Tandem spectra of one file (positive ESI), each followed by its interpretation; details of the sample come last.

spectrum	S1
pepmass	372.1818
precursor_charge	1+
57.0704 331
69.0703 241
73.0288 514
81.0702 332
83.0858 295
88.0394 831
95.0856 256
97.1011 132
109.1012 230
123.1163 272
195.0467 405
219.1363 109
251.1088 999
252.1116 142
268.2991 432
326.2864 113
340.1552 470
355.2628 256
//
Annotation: Small ions: 123.1163 C9H15+, 109.1012 C8H13+, 97.1011 C7H13+, 95.0856 C7H11+, 88.0394 C3H6NO2+, 83.0858 C6H11+, 81.0702 C6H9+, 73.0288 C3H5O2+, 69.0703 C5H9+, 57.0704 C4H9+. No formula scored well. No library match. Elutes at 10.1 min. CE 30.

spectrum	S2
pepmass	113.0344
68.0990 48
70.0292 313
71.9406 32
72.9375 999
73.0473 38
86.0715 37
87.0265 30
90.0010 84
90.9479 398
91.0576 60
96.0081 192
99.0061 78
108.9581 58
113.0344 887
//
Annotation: Mass differences fit NH3 to 96.0081, HNCO to 70.0292. Small ions: 96.0081 C4H2NO2+, 70.0292 C3H4NO+. No formula scored well. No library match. Elutes at 10.3 min. CE 30.

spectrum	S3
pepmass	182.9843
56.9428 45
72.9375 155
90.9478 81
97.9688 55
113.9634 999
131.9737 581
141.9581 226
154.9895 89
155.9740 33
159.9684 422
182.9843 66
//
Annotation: Reads as inorganic or metal-containing ion. Elutes at 10.3 min. CE 30.

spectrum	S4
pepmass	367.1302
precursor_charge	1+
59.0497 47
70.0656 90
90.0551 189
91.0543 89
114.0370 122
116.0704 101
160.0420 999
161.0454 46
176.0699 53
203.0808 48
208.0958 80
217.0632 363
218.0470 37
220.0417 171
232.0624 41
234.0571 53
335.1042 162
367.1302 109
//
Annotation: [M+H]+ of C17H22N2O5S, probably COC(=O)C(NC(=O)Cc1ccccc1)C1NC(C(=O)O)C(C)(C)S1. Likely class: Carboxylic acids and derivatives. Elutes at 10.2 min. CE 30.
Candidates for C17H22N2O5S [M+H]+, with the chance of each: COC(=O)C(NC(=O)Cc1ccccc1)C1NC(C(=O)O)C(C)(C)S1, p=0.72; other, p=0.28
Peak formulas, by exact mass: 59.0497 C3H7O+; 70.0656 C4H8N+; 90.0551 C3H8NO2+; 91.0543 C7H7+ benzyl/tropylium; 114.0370 C5H8NS+; 116.0704 C5H10NO2+; 160.0420 C6H10NO2S+; 176.0699 C10H10NO2+; 203.0808 C11H11N2O2+; 208.0958 C11H14NO3+; 217.0632 C8H13N2O3S+; 220.0417 C11H10NO2S+; 234.0571 C12H12NO2S+; 367.1302 precursor

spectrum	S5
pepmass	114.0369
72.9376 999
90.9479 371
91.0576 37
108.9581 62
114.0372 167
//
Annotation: Tentative composition C5H8NS+. Some main peaks are unassigned, so the spectrum may be mixed. The spectrum may be mixed. Elutes at 10.4 min. CE 30.

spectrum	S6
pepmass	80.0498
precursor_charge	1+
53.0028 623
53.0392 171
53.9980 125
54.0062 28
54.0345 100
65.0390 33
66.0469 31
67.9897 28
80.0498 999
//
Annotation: Mass differences fit HCN to 53.0392. Small ions: 65.0390 C5H5+. No formula scored well. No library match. Elutes at 10.1 min. CE 30.

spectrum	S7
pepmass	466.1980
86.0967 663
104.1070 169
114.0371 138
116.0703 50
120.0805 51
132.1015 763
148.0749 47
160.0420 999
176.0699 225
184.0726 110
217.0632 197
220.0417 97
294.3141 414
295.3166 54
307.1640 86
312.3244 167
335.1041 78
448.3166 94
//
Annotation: Tentative composition C22H32N3O6S+. Elutes at 10.2 min. CE 30.
Candidates for C22H31N3O6S [M+H]+, with the chance of each: CCC(C)C(NC(=O)C(NC(=O)Cc1ccccc1)C1NC(C(=O)O)C(C)(C)S1)C(=O)O (in silico), p=0.08; CC1(C)SC(C(NC(=O)Cc2ccccc2)C(=O)NCCCCCC(=O)O)NC1C(=O)O, p=0.06; other, p=0.86
Peak formulas, by exact mass: 86.0967 C5H12N+; 104.1070 C5H14NO+; 114.0371 C5H8NS+; 116.0703 C5H10NO2+; 120.0805 C8H10N+; 132.1015 C6H14NO2+; 148.0749 C9H10NO+; 160.0420 C6H10NO2S+; 176.0699 C10H10NO2+; 184.0726 C9H12O4+•; 220.0417 C11H10NO2S+; 307.1640 C16H23N2O4+

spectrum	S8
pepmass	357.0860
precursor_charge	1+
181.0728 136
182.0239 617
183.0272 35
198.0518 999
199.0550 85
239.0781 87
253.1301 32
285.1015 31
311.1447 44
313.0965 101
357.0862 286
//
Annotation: Likely Penicillin G, CC1(C)SC2C(NC(=O)Cc3ccccc3)C(=O)N2C1C(=O)O or a close isomer (C16H18N2O4S, [M+Na]+). Likely class: Peptidomimetics. Elutes at 10.3 min. CE 30.
Candidates for C16H18N2O4S [M+Na]+, with the chance of each: Penicillin G, CC1(C)SC2C(NC(=O)Cc3ccccc3)C(=O)N2C1C(=O)O, p=0.89; other, p=0.11
Peak formulas, by exact mass: 181.0728 C10H10N2Na+; 198.0518 C10H9NNaO2+; 239.0781 C12H12N2NaO2+; 357.0862 precursor

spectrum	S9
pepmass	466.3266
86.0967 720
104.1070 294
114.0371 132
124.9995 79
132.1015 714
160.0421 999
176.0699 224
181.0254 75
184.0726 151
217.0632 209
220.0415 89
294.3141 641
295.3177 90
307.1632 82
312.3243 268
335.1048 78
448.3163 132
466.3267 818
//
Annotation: Tentative composition C23H49NO6P+. Likely class: Glycerophospholipids. Elutes at 10.2 min. CE 30.
Peak formulas, by exact mass: 86.0967 C5H12N+; 104.1070 C5H14NO+; 124.9995 C2H6O4P+; 132.1015 C6H14NO2+; 176.0699 C10H10NO2+; 181.0254 C5H10O5P+; 184.0726 C5H15NO4P+; 294.3141 C20H40N+; 466.3267 precursor

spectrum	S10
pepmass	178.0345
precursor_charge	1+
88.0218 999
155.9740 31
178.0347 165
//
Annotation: Tentative composition C6H12NOS2+. Elutes at 10.2 min. CE 30.
Peak formulas, by exact mass: 88.0218 C3H6NS+; 178.0347 precursor

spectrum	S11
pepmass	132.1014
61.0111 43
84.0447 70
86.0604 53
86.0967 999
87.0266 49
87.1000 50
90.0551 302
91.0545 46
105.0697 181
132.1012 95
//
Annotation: Tentatively Leucine, CC(C)CC(N)C(=O)O or a related isomer (C6H13NO2, [M+H]+). Likely class: Carboxylic acids and derivatives. The spectrum may be mixed. Elutes at 10.2 min. CE 30.
Candidates for C6H13NO2 [M+H]+, with the chance of each: Leucine, CC(C)CC(N)C(=O)O, p=0.64; Isoleucine, CCC(C)C(N)C(=O)O, p=0.05; other, p=0.31
Peak formulas, by exact mass: 84.0447 C4H6NO+; 86.0604 C4H8NO+; 86.0967 C5H12N+; 90.0551 C3H8NO2+; 132.1012 precursor

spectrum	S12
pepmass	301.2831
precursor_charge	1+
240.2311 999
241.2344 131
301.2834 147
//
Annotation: Likely lauramidopropyl dimethylamine oxide, CCCCCCCCCCCC(=O)NCCC[N+](C)(C)[O-] or a close isomer (C17H36N2O2, [M+H]+). Likely class: Fatty Acyls. Elutes at 10.2 min. CE 30.
Candidates for C17H36N2O2 [M+H]+, with the chance of each: lauramidopropyl dimethylamine oxide, CCCCCCCCCCCC(=O)NCCC[N+](C)(C)[O-], p=0.76; other, p=0.24
Peak formulas, by exact mass: 240.2311 C15H30NO+; 301.2834 precursor

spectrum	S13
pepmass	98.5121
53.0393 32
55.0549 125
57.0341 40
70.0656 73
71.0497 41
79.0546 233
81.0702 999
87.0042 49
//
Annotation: No formula scored well. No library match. The spectrum may be mixed. Elutes at 10.3 min. CE 30.

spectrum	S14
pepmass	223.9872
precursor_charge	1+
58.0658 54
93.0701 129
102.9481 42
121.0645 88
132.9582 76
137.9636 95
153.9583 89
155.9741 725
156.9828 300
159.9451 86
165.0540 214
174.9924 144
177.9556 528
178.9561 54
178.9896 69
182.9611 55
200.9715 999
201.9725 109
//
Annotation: Reads as inorganic or metal-containing ion. Elutes at 10.3 min. CE 30.

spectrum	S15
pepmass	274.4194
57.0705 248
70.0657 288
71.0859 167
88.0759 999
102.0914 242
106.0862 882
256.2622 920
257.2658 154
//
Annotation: Small ions: 71.0859 C5H11+. No formula scored well. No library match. The spectrum may be mixed. Elutes at 10.2 min. CE 30.

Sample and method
Source: Homo sapiens
Method: positive mode, HSS T3 reversed phase
Strain: RKO
Material: colorectal cancer cells
Time: 72 h pyruvate deprivation
Treatment: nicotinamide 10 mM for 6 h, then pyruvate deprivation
Sample metadata: sample source: cell
Project: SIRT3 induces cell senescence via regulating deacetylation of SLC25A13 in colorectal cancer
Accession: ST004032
